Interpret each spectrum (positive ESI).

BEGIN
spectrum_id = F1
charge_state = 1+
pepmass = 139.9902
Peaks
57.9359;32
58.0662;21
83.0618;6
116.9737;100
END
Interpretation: Likely inorganic or metal-containing ion. Estimated probability 0.80. Eluted at 373 s.

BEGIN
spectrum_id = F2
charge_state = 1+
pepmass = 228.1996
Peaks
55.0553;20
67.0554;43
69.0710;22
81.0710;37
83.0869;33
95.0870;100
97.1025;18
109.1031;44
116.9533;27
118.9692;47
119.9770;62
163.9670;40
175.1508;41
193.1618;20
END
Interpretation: Neutral losses: H2O + NH3 to 193.1618. No formula scored well. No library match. Eluted at 371 s.

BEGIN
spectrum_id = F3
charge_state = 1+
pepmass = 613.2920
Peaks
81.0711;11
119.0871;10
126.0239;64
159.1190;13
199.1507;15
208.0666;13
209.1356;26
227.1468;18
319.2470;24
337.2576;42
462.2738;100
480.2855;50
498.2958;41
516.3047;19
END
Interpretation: No formula scored well. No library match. Eluted at 372 s.

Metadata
Species: Mus musculus
MS platform: Q Exactive
Title: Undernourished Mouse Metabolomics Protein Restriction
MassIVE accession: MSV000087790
